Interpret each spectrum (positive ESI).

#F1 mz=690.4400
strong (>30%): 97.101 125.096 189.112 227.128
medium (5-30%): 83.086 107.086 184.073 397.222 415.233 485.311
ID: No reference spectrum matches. Candidate ion formulas, none certain: C35H64NO12+ (100% of fragment height). Small ions: 107.086 C8H11+, 97.101 C7H13+, 83.086 C6H11+. tR 323 s.

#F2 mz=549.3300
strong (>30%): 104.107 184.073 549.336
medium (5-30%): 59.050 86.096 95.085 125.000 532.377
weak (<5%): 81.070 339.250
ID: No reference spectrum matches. Formula: undetermined. Small ions: 104.107 C5H14NO+, 95.085 C7H11+, 86.096 C5H12N+, 59.050 C3H7O+. Possible markers: 104.107 (choline). tR 323 s.

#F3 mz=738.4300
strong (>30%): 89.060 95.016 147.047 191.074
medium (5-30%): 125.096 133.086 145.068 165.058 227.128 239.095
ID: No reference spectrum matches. Formula: undetermined. Small ions: 89.060 C4H9O2+. Possible markers: 89.060 (polyethylene glycol unit). tR 326 s.

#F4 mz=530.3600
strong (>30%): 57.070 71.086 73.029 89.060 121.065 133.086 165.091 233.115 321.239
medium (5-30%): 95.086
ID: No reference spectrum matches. Formula: undetermined. Small ions: 95.086 C7H11+, 89.060 C4H9O2+, 73.029 C3H5O2+, 71.086 C5H11+, 57.070 C4H9+. Possible markers: 89.060 (polyethylene glycol unit). tR 330 s.

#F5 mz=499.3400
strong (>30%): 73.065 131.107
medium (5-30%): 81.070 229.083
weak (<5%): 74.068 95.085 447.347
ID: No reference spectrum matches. Candidate ion formulas, none certain: C31H47O5+ (84% of fragment height). Small ions: 81.070 C6H9+. tR 330 s.

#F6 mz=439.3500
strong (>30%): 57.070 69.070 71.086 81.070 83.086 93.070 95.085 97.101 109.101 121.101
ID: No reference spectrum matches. Formula: undetermined. Small ions: 121.101 C9H13+, 109.101 C8H13+, 97.101 C7H13+, 95.085 C7H11+, 93.070 C7H9+, 83.086 C6H11+, 81.070 C6H9+, 71.086 C5H11+, 69.070 C5H9+, 57.070 C4H9+. tR 336 s.

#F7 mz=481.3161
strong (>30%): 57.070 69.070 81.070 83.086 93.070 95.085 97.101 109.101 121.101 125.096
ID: Tentative composition C25H46NaO7+. A better scan would help confirm this. tR 337 s.
Assigned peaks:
- 57.070 C4H9+
- 69.070 C5H9+
- 81.070 C6H9+
- 83.086 C6H11+
- 93.070 C7H9+
- 95.085 C7H11+
- 97.101 C7H13+
- 109.101 C8H13+
- 121.101 C9H13+

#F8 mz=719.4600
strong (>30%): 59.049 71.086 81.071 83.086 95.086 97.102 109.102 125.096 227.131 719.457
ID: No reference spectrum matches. Formula: undetermined. Small ions: 97.102 C7H13+, 95.086 C7H11+, 83.086 C6H11+, 81.071 C6H9+, 71.086 C5H11+, 59.049 C3H7O+. tR 338 s.

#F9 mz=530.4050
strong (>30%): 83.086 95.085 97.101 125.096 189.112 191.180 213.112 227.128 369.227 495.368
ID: Tentative composition C29H56NO7+. A better scan would help confirm this. tR 341 s.
Assigned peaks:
- 83.086 C6H11+
- 95.085 C7H11+
- 97.101 C7H13+
- 189.112 C9H17O4+
- 191.180 C14H23+
- 213.112 C11H17O4+
- 227.128 C12H19O4+
- 495.368 C29H51O6+ loss of H2O + NH3

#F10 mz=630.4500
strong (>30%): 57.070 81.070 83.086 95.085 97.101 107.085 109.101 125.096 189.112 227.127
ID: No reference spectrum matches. Candidate ion formulas, none certain: C34H65NO7P+ (100% of fragment height). Small ions: 109.101 C8H13+, 107.085 C8H11+, 97.101 C7H13+, 95.085 C7H11+, 83.086 C6H11+, 81.070 C6H9+, 57.070 C4H9+. tR 342 s.

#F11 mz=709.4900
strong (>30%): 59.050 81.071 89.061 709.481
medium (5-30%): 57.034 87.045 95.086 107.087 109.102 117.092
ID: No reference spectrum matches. Formula: undetermined. Small ions: 117.092 C6H13O2+, 107.087 C8H11+, 95.086 C7H11+, 89.061 C4H9O2+, 87.045 C4H7O2+, 81.071 C6H9+, 59.050 C3H7O+, 57.034 C3H5O+. Possible markers: 89.061 (polyethylene glycol unit). tR 347 s.

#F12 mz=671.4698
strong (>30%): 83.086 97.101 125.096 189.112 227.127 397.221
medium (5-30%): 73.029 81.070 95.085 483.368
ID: Tentative composition C37H67O10+. tR 348 s.
Assigned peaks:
- 73.029 C3H5O2+
- 81.070 C6H9+
- 83.086 C6H11+
- 95.085 C7H11+
- 97.101 C7H13+
- 189.112 C9H17O4+
- 227.127 C12H19O4+
- 397.221 C21H33O7+
- 483.368 C28H51O6+

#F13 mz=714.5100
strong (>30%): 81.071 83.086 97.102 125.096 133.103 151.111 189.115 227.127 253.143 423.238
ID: Tentative composition C39H72NO10+. A better scan would help confirm this. tR 350 s.
Assigned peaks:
- 81.071 C6H9+
- 83.086 C6H11+
- 97.102 C7H13+
- 151.111 C10H15O+
- 189.115 C12H15NO+•
- 227.127 C12H19O4+
- 253.143 C14H21O4+

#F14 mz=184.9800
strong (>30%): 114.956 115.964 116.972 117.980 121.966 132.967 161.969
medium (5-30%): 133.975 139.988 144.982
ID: Likely inorganic or metal-containing ion. tR 350 s.

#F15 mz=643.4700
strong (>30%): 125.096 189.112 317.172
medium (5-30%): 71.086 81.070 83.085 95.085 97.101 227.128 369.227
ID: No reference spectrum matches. Candidate ion formulas, none certain: C38H63N2O6+ (93% of fragment height). Small ions: 97.101 C7H13+, 95.085 C7H11+, 83.085 C6H11+, 81.070 C6H9+, 71.086 C5H11+. tR 350 s.

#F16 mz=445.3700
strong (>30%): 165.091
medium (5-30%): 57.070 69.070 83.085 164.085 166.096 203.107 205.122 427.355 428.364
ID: C29H49O3+; most likely C29H48O3 as [M+H]+. No structure assigned. tR 350 s.
Assigned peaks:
- 57.070 C4H9+
- 69.070 C5H9+
- 83.085 C6H11+
- 165.091 C10H13O2+
- 203.107 C13H15O2+
- 205.122 C13H17O2+
- 427.355 C29H47O2+ loss of H2O
- 428.364 C29H48O2+•
Ranked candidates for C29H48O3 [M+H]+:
- Cc1c(C)c2c(c(C)c1O)CC(=O)C(C)(CCCC(C)CCCC(C)CCCC(C)C)O2, p=0.17
- Cc1c(C)c2c(c(C)c1O)CCC(C)(CCCC(C)CCCC(C)CCCC1(C)CO1)O2 (in silico), p=0.06
- none of these, p=0.77

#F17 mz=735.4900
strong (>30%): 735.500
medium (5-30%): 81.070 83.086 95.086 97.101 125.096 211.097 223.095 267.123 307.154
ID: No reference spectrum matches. Formula: undetermined. Small ions: 97.101 C7H13+, 95.086 C7H11+, 83.086 C6H11+, 81.070 C6H9+. tR 351 s.

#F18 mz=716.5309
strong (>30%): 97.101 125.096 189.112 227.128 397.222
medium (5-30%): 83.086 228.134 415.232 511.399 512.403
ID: Tentative composition C39H74NO10+. tR 356 s.
Assigned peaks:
- 83.086 C6H11+
- 97.101 C7H13+
- 189.112 C9H17O4+
- 227.128 C12H19O4+
- 415.232 C21H35O8+
- 511.399 C30H55O6+

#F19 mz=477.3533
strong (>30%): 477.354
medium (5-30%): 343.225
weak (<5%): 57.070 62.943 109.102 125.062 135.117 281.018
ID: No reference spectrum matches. Formula: undetermined. Small ions: 135.117 C10H15+, 109.102 C8H13+, 57.070 C4H9+. tR 360 s.

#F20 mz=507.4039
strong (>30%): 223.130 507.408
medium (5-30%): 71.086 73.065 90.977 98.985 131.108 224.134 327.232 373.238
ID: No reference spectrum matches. Formula: undetermined. Small ions: 71.086 C5H11+. tR 361 s.

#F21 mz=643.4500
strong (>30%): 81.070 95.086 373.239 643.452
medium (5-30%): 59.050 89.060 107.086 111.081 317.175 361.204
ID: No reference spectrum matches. Formula: undetermined. Small ions: 111.081 C7H11O+, 107.086 C8H11+, 95.086 C7H11+, 89.060 C4H9O2+, 81.070 C6H9+, 59.050 C3H7O+. Possible markers: 89.060 (polyethylene glycol unit). tR 361 s.

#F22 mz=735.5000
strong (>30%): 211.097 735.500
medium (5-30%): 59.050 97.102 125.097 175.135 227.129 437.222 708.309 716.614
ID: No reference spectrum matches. Formula: undetermined. Small ions: 97.102 C7H13+, 59.050 C3H7O+. tR 362 s.

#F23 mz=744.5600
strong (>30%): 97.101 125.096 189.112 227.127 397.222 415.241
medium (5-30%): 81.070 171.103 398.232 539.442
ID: Tentative composition C41H78NO10+. tR 369 s.
Assigned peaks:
- 81.070 C6H9+
- 97.101 C7H13+
- 171.103 C12H13N+•
- 189.112 C9H17O4+
- 227.127 C12H19O4+
- 397.222 C21H33O7+
- 398.232 C24H32NO4+

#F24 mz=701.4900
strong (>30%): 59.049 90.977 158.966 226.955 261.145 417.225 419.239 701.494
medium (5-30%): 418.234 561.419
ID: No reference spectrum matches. Formula: undetermined. Small ions: 59.049 C3H7O+. tR 370 s.

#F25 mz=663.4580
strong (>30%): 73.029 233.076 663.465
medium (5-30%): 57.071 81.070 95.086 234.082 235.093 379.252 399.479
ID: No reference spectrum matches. Formula: undetermined. Small ions: 95.086 C7H11+, 81.070 C6H9+, 73.029 C3H5O2+, 57.071 C4H9+. tR 371 s.

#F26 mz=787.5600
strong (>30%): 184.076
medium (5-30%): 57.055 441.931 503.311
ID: C42H80N2O9P+; most likely C42H76NO9P as [M+NH4]+. No structure assigned. tR 372 s.
Assigned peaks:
- 184.076 C12H10NO+

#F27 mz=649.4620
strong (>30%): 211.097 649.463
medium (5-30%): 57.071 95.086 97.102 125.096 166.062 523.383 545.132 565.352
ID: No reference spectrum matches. Formula: undetermined. Small ions: 97.102 C7H13+, 95.086 C7H11+, 57.071 C4H9+. tR 378 s.

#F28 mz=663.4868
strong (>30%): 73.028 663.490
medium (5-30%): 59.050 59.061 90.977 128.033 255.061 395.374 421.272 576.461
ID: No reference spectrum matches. Formula: undetermined. Small ions: 73.028 C3H5O2+, 59.061 C2H7N2+, 59.050 C3H7O+. tR 379 s.

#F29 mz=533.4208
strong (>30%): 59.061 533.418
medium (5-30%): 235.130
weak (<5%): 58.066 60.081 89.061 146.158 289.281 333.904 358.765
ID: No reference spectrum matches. Formula: undetermined. Small ions: 89.061 C4H9O2+, 60.081 C3H10N+, 59.061 C2H7N2+, 58.066 C3H8N+. tR 382 s.

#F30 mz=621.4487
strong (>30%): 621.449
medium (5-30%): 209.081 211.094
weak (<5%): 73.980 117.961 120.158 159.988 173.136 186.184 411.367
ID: C38H62NaO5+; most likely C38H62O5 as [M+Na]+. No structure assigned. Another ion of the same compound would help confirm this. tR 382 s.
Assigned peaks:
- 209.081 C11H13O4+
- 211.094 C9H16NaO4+
- 621.449 precursor

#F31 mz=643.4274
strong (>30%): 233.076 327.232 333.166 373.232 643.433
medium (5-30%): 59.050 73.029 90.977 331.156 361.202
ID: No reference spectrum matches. Formula: undetermined. Small ions: 73.029 C3H5O2+, 59.050 C3H7O+. tR 383 s.

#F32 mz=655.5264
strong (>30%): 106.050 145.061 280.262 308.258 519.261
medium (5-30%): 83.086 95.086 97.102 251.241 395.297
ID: C37H71N2O7+; most likely C37H70N2O7 as [M+H]+. No structure assigned. tR 389 s.
Assigned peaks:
- 83.086 C6H11+
- 95.086 C7H11+
- 97.102 C7H13+
- 106.050 C3H8NO3+
- 145.061 C5H9N2O3+
- 280.262 C18H34NO+
- 308.258 C19H34NO2+
Ranked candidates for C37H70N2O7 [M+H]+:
- CC(C)CCCCCCCCCCCC(=O)OC(CCCCCCCCCCCC(C)C)CC(=O)NCC(=O)NC(CO)C(=O)O, p=0.30
- NAGlySer 15:0/17:0, CCCCCCCCCCCCCCC(=O)OC(CCCCCCCC)CCCCCCCC(=O)NCC(=O)NC(CO)C(=O)O, p=0.03
- none of these, p=0.67

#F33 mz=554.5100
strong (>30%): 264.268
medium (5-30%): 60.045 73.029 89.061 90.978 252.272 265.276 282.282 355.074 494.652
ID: Tentatively the lipid Cer 34:1;O3 (C34H67NO4, [M+H]+). A better scan would help confirm this. tR 402 s.
Assigned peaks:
- 60.045 C2H6NO+
- 73.029 C3H5O2+
- 264.268 C18H34N+

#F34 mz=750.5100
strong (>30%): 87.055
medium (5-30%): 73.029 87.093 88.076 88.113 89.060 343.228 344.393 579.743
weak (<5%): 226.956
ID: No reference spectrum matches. Formula: undetermined. Small ions: 89.060 C4H9O2+, 88.113 C5H14N+, 88.076 C4H10NO+, 87.093 C4H11N2+, 87.055 C3H7N2O+, 73.029 C3H5O2+. tR 436 s.

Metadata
Source: Homo sapiens
Mass spectrometer: Q Exactive
Preparation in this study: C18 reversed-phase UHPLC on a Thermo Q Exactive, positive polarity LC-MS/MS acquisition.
This injection: material: feces; method: C18 RP-UHPLC, positive mode, Q Exactive
Dataset: ONR HumanStudy
MassIVE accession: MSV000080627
